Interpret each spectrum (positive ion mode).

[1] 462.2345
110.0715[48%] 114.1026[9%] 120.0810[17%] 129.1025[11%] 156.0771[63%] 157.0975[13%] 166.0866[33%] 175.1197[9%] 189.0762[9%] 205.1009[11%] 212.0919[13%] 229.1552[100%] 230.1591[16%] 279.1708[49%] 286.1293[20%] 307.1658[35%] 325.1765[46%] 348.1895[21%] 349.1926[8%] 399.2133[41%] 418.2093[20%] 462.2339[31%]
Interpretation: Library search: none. Formula candidates: C22H32N5O6+ (90% of fragment height). By mass alone: 166.0866 C9H12NO2+, 157.0975 C7H13N2O2+, 156.0771 C6H10N3O2+, 114.1026 C5H12N3+, 110.0715 C5H8N3+. Retention 184 s.

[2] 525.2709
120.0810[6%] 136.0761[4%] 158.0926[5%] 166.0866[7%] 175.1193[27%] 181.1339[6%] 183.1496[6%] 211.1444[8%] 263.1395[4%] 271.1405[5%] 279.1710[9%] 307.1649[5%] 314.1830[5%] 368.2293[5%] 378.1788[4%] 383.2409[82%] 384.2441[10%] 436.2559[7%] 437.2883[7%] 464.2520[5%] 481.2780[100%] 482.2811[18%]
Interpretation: The ion is C28H37N4O6+. A better scan would help confirm this. Retention 184 s.

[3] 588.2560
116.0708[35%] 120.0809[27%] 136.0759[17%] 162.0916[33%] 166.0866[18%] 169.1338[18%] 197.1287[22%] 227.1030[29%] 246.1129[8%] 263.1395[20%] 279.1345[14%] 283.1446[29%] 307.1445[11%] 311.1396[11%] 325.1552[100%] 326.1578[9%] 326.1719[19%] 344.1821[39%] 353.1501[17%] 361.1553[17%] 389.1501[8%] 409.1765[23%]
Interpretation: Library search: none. Formula candidates: C29H38N3O10+ (100% of fragment height). By mass alone: 169.1338 C9H17N2O+, 136.0759 C8H10NO+, 116.0708 C5H10NO2+. Retention 185 s.

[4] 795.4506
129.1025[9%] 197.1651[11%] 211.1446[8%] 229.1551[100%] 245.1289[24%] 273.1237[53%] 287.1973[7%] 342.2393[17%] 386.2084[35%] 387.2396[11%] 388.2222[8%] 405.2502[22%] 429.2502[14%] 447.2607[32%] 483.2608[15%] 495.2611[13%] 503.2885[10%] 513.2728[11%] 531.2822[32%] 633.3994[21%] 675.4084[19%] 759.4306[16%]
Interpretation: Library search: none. Formula: undetermined. Losses from the precursor: 2 H2O to 759.4306, C6H10O5 to 633.3994. Retention 185 s.

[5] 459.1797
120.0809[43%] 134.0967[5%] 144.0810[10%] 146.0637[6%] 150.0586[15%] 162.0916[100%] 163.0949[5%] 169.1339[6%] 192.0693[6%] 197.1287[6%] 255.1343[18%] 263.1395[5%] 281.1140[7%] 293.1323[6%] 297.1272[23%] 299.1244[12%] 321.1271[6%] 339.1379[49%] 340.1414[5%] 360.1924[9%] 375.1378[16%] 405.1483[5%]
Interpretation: C20H31N2O8S+; most likely C20H30N2O8S as [M+H]+. No structure assigned. Retention 185 s.
Annotated peaks: m/z 405.1483 C20H25N2O5S+ (3 H2O lost); m/z 375.1378 C19H23N2O4S+ (CH8O4 lost); m/z 339.1379 C16H23N2O4S+; m/z 321.1271 C16H21N2O3S+; m/z 299.1244 C13H19N2O6+; m/z 297.1272 C14H21N2O3S+; m/z 293.1323 C15H21N2O2S+; m/z 281.1140 C13H17N2O5+; m/z 263.1395 C14H19N2O3+; m/z 255.1343 C12H19N2O4+; m/z 197.1287 C10H17N2O2+; m/z 192.0693 C7H14NO3S+; m/z 169.1339 C9H17N2O+; m/z 162.0916 C10H12NO+; m/z 150.0586 C5H12NO2S+; m/z 146.0637 C6H12NOS+; m/z 144.0810 C10H10N+; m/z 134.0967 C9H12N+

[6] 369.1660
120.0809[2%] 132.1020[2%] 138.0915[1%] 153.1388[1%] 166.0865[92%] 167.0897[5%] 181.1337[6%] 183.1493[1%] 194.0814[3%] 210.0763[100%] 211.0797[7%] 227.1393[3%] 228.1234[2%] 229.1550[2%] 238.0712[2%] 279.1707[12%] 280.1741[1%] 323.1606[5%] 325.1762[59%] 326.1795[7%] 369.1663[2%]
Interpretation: C17H25N2O7+; most likely C17H24N2O7 as [M+H]+. No structure assigned. Likely class: Carboxylic acids and derivatives. Retention 185 s.
Annotated peaks: m/z 369.1663 precursor; m/z 325.1762 C16H25N2O5+ (CO2 lost); m/z 323.1606 C16H23N2O5+ (CH2O2 lost); m/z 279.1707 C15H23N2O3+ (C2H2O4 lost); m/z 210.0763 C10H12NO4+; m/z 181.1337 C10H17N2O+; m/z 166.0865 C9H12NO2+

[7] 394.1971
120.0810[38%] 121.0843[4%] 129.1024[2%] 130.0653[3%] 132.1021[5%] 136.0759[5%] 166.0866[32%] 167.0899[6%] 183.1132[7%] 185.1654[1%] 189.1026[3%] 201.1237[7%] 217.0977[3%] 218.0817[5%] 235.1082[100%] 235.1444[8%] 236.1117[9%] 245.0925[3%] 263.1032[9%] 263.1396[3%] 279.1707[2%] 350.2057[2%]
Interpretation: C19H28N3O6+; most likely C19H27N3O6 as [M+H]+. No structure assigned. Retention 187 s.
Annotated peaks: m/z 263.1032 C13H15N2O4+; m/z 235.1444 C13H19N2O2+; m/z 235.1082 C12H15N2O3+; m/z 218.0817 C12H12NO3+; m/z 201.1237 C9H17N2O3+; m/z 183.1132 C9H15N2O2+; m/z 166.0866 C9H12NO2+; m/z 136.0759 C8H10NO+; m/z 132.1021 C6H14NO2+
Chance of each structure for C19H27N3O6 [M+H]+: Asp-Phe-Leu, CC(C)CC(NC(=O)C(Cc1ccccc1)NC(=O)C(N)CC(=O)O)C(=O)O, p=11%; Asp-Phe-Ile, CCC(C)C(NC(=O)C(Cc1ccccc1)NC(=O)C(N)CC(=O)O)C(=O)O, p=8%; not listed, p=81%

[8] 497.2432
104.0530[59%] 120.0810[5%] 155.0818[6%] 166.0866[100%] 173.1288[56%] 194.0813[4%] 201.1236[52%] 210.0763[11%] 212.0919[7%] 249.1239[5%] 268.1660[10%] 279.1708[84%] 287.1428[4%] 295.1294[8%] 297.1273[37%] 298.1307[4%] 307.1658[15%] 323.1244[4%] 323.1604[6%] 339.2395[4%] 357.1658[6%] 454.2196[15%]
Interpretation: C23H37N4O6S+; most likely C23H36N4O6S as [M+H]+. No structure assigned. A better scan would help confirm this. Retention 187 s.
Annotated peaks: m/z 339.2395 C17H31N4O3+; m/z 323.1604 C16H23N2O5+; m/z 323.1244 C15H19N2O6+; m/z 307.1658 C16H23N2O4+; m/z 297.1273 C14H21N2O3S+; m/z 295.1294 C14H19N2O5+; m/z 279.1708 C15H23N2O3+; m/z 268.1660 C13H22N3O3+; m/z 249.1239 C13H17N2O3+; m/z 212.0919 C10H14NO4+; m/z 210.0763 C10H12NO4+; m/z 201.1236 C9H17N2O3+; m/z 173.1288 C8H17N2O2+; m/z 166.0866 C9H12NO2+; m/z 155.0818 C7H11N2O2+; m/z 104.0530 C4H10NS+

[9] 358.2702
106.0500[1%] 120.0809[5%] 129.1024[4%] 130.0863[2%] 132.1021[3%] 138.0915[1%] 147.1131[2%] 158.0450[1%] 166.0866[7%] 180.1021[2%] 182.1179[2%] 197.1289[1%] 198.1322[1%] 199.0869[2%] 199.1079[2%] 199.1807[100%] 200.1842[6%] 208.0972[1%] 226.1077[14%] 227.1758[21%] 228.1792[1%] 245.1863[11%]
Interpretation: C18H36N3O4+; most likely C18H35N3O4 as [M+H]+. No structure assigned. Retention 187 s.
Annotated peaks: m/z 245.1863 C12H25N2O3+; m/z 227.1758 C12H23N2O2+; m/z 199.1807 C11H23N2O+; m/z 166.0866 C9H12NO2+
Chance of each structure for C18H35N3O4 [M+H]+: Leu-leu-leu, CC(C)CC(N)C(=O)NC(CC(C)C)C(=O)NC(CC(C)C)C(=O)O, p=17%; Ile-Ile-Ile, CCC(C)C(N)C(=O)NC(C(=O)NC(C(=O)O)C(C)CC)C(C)CC, p=3%; not listed, p=80%

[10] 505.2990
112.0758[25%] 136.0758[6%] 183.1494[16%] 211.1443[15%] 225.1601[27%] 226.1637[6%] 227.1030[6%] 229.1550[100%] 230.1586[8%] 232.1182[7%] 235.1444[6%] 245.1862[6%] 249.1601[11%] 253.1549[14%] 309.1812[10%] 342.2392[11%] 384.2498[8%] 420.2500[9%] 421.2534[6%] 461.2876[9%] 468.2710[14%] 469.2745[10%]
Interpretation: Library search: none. Formula: undetermined. By mass alone: 136.0758 C8H10NO+, 112.0758 C6H10NO+. Retention 188 s.

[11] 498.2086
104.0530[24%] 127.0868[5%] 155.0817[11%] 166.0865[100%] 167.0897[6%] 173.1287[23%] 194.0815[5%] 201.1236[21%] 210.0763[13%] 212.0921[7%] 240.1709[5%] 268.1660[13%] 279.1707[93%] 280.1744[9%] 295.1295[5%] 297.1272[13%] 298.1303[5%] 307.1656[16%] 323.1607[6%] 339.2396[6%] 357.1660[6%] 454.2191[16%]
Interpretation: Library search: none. Formula: undetermined. Losses from the precursor: CO2 to 454.2191. By mass alone: 173.1287 C8H17N2O2+, 155.0817 C7H11N2O2+. Retention 188 s.

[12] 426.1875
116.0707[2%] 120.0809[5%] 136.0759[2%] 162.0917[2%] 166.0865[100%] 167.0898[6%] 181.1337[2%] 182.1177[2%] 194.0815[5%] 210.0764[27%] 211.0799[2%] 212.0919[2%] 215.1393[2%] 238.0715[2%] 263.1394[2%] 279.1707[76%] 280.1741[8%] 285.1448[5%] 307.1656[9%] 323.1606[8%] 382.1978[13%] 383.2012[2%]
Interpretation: Tentative composition C19H28N3O8+. Retention 188 s.
Annotated peaks: m/z 382.1978 C18H28N3O6+ (CO2 lost); m/z 323.1606 C16H23N2O5+; m/z 307.1656 C16H23N2O4+; m/z 285.1448 C13H21N2O5+; m/z 279.1707 C15H23N2O3+; m/z 210.0764 C10H12NO4+; m/z 194.0815 C10H12NO3+; m/z 166.0865 C9H12NO2+

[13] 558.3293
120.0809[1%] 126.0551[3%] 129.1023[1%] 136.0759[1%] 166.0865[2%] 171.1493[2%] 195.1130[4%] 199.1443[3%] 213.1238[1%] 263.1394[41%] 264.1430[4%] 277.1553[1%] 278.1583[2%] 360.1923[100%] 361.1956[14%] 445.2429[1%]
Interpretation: [M+H]+ of C29H43N5O6; probably CC(C)C(N)C(=O)NC(C(=O)N1CCCC1C(=O)N1CCCC1C(=O)NC(Cc1ccccc1)C(=O)O)C(C)C or a near isomer. Likely class: Polypeptides. Retention 190 s.
Annotated peaks: m/z 360.1923 C19H26N3O4+; m/z 263.1394 C14H19N2O3+
Chance of each structure for C29H43N5O6 [M+H]+: CC(C)C(N)C(=O)NC(C(=O)N1CCCC1C(=O)N1CCCC1C(=O)NC(Cc1ccccc1)C(=O)O)C(C)C, p=78%; not listed, p=22%

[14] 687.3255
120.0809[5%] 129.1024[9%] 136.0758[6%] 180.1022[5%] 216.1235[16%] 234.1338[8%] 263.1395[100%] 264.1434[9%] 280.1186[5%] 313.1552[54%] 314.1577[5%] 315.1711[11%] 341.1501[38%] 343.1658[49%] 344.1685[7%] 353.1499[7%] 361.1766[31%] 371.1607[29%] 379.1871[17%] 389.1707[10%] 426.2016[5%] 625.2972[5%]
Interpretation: C34H47N4O11+; most likely C34H46N4O11 as [M+H]+. No structure assigned. Likely class: Carboxylic acids and derivatives. Retention 190 s.
Annotated peaks: m/z 426.2016 C23H28N3O5+; m/z 389.1707 C20H25N2O6+; m/z 379.1871 C19H27N2O6+; m/z 371.1607 C20H23N2O5+; m/z 361.1766 C19H25N2O5+; m/z 353.1499 C20H21N2O4+; m/z 343.1658 C19H23N2O4+; m/z 341.1501 C19H21N2O4+; m/z 315.1711 C18H23N2O3+; m/z 313.1552 C18H21N2O3+; m/z 280.1186 C14H18NO5+; m/z 263.1395 C14H19N2O3+; m/z 234.1338 C10H20NO5+; m/z 216.1235 C10H18NO4+; m/z 180.1022 C10H14NO2+; m/z 136.0758 C8H10NO+

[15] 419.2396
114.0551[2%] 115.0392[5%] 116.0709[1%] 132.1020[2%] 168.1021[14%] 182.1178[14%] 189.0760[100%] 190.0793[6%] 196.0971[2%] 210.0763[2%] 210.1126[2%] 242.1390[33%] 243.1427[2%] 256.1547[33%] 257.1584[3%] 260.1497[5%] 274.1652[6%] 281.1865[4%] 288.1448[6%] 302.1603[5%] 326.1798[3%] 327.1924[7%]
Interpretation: Tentative composition C19H35N2O8+. Retention 190 s.
Annotated peaks: m/z 327.1924 C16H27N2O5+ (C3H8O3 lost); m/z 302.1603 C14H24NO6+; m/z 288.1448 C13H22NO6+; m/z 274.1652 C13H24NO5+; m/z 260.1497 C12H22NO5+; m/z 256.1547 C13H22NO4+; m/z 242.1390 C12H20NO4+; m/z 189.0760 C8H13O5+; m/z 182.1178 C10H16NO2+; m/z 168.1021 C9H14NO2+; m/z 115.0392 C5H7O3+

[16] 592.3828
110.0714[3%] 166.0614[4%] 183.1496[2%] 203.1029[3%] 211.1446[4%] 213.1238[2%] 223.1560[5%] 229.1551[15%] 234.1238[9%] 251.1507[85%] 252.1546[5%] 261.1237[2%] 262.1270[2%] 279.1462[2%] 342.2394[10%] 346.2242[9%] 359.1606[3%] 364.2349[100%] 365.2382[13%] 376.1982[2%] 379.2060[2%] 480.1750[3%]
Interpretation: Tentatively CCC(C)C(NC(=O)C1CCCN1C(=O)C(Cc1cnc[nH]1)NC(=O)C(CC(C)C)NC(=O)C(N)CC(C)C)C(=O)O or a related isomer (C29H49N7O6, [M+H]+). Likely class: Polypeptides. Retention 192 s.
Annotated peaks: m/z 364.2349 C18H30N5O3+; m/z 346.2242 C18H28N5O2+; m/z 251.1507 C12H19N4O2+; m/z 234.1238 C12H16N3O2+; m/z 229.1551 C11H21N2O3+; m/z 223.1560 C11H19N4O+; m/z 166.0614 C7H8N3O2+

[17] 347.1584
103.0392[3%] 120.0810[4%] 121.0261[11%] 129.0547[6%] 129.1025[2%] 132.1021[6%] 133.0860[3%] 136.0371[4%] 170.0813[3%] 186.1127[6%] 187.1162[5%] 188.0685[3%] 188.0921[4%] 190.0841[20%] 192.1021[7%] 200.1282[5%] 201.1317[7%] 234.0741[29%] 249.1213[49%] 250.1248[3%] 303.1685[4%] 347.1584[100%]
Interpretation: C16H24N2NaO5+; most likely C16H24N2O5 as [M+Na]+. No structure assigned. Retention 193 s.
Annotated peaks: m/z 347.1584 precursor; m/z 303.1685 C15H24N2NaO3+ (CO2 lost); m/z 249.1213 C11H18N2NaO3+ (C5H6O2 lost); m/z 234.0741 C10H13NNaO4+; m/z 200.1282 C10H18NO3+; m/z 192.1021 C11H14NO2+; m/z 190.0841 C9H13NNaO2+; m/z 188.0921 C8H14NO4+; m/z 188.0685 C9H11NNaO2+; m/z 186.1127 C9H16NO3+; m/z 170.0813 C8H12NO3+; m/z 136.0371 C5H7NNaO2+; m/z 133.0860 C6H13O3+; m/z 132.1021 C6H14NO2+; m/z 129.0547 C6H9O3+; m/z 121.0261 C5H6NaO2+; m/z 103.0392 C4H7O3+

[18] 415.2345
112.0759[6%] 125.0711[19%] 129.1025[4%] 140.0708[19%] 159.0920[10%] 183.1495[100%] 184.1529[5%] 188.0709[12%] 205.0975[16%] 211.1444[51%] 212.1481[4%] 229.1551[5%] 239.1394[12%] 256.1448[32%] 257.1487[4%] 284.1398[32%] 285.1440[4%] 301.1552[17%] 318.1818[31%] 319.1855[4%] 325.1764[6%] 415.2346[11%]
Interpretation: Tentatively CC(C)CC(NC(=O)C1CCCN1)C(=O)NC(Cc1c[nH]c2ccccc12)C(=O)O or a related isomer (C22H30N4O4, [M+H]+). Retention 195 s.
Annotated peaks: m/z 415.2346 precursor; m/z 318.1818 C17H24N3O3+ (C5H7NO lost); m/z 301.1552 C17H21N2O3+; m/z 284.1398 C16H18N3O2+; m/z 256.1448 C15H18N3O+; m/z 239.1394 C12H19N2O3+; m/z 229.1551 C11H21N2O3+; m/z 211.1444 C11H19N2O2+; m/z 205.0975 C11H13N2O2+; m/z 188.0709 C11H10NO2+; m/z 183.1495 C10H19N2O+; m/z 159.0920 C10H11N2+; m/z 140.0708 C7H10NO2+; m/z 125.0711 C6H9N2O+; m/z 112.0759 C6H10NO+

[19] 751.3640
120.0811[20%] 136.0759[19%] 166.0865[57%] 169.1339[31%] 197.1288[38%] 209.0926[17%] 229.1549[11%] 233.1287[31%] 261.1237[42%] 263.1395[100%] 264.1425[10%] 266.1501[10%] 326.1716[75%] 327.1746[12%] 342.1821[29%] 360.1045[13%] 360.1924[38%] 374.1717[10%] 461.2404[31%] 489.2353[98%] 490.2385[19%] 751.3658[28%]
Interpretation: Tentatively CC(C)C(NC(=O)C1CCCN1C(=O)C(N)Cc1ccc(O)cc1)C(=O)NC(CCC(=O)O)C(=O)N1CCCC1C(=O)NC(Cc1ccccc1)C(=O)O or a related isomer (C38H50N6O10, [M+H]+). Likely class: Carboxylic acids and derivatives. A better scan would help confirm this. Retention 196 s.
Annotated peaks: m/z 751.3658 precursor; m/z 489.2353 C24H33N4O7+; m/z 374.1717 C19H24N3O5+; m/z 360.1924 C19H26N3O4+; m/z 360.1045 C13H18N3O9+; m/z 342.1821 C19H24N3O3+; m/z 326.1716 C15H24N3O5+; m/z 266.1501 C13H20N3O3+; m/z 263.1395 C14H19N2O3+; m/z 261.1237 C14H17N2O3+; m/z 233.1287 C13H17N2O2+; m/z 229.1549 C11H21N2O3+; m/z 209.0926 C10H13N2O3+; m/z 197.1288 C10H17N2O2+; m/z 169.1339 C9H17N2O+; m/z 166.0865 C9H12NO2+; m/z 136.0759 C8H10NO+
Chance of each structure for C38H50N6O10 [M+H]+: CC(C)C(NC(=O)C1CCCN1C(=O)C(N)Cc1ccc(O)cc1)C(=O)NC(CCC(=O)O)C(=O)N1CCCC1C(=O)NC(Cc1ccccc1)C(=O)O, p=69%; not listed, p=31%

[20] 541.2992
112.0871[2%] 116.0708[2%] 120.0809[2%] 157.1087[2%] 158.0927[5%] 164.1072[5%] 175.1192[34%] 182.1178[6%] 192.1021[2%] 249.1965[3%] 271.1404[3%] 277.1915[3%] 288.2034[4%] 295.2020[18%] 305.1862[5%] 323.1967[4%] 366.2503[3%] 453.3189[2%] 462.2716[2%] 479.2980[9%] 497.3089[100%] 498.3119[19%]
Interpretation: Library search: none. Formula: undetermined. Losses from the precursor: CO2 to 497.3089. By mass alone: 164.1072 C10H14NO+. Retention 197 s.

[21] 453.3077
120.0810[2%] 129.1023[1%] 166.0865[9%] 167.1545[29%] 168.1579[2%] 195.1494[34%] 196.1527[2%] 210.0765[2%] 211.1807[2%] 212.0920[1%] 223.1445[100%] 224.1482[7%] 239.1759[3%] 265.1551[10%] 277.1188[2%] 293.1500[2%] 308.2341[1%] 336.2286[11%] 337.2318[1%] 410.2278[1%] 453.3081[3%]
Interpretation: C23H41N4O5+; most likely C23H40N4O5 as [M+H]+. No structure assigned. Retention 198 s.
Annotated peaks: m/z 453.3081 precursor; m/z 336.2286 C18H30N3O3+; m/z 265.1551 C14H21N2O3+; m/z 223.1445 C12H19N2O2+; m/z 195.1494 C11H19N2O+; m/z 167.1545 C10H19N2+; m/z 166.0865 C9H12NO2+

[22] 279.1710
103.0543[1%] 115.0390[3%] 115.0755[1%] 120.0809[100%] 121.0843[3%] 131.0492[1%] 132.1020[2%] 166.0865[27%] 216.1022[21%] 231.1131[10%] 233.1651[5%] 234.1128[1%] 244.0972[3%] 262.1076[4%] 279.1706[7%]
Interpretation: Tentatively H-Leu-Phe-OH, CC(C)CC(N)C(=O)NC(Cc1ccccc1)C(=O)O or a related isomer (C15H22N2O3, [M+H]+). Likely class: Carboxylic acids and derivatives. Retention 199 s.
Annotated peaks: m/z 279.1706 precursor; m/z 233.1651 C14H21N2O+ (CH2O2 lost); m/z 231.1131 C13H15N2O2+ (C2H8O lost); m/z 216.1022 C13H14NO2+ (C2H9NO lost); m/z 166.0865 C9H12NO2+

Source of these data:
Mass spectrometer: Q Exactive
Preparation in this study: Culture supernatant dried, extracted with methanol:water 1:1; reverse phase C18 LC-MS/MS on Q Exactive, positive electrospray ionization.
Run details: extract: methanol-water (1:1); method: C18 reverse phase, positive mode, Q Exactive; run type: medium control
Data set: Populus trees 153 microbial isolates
Repository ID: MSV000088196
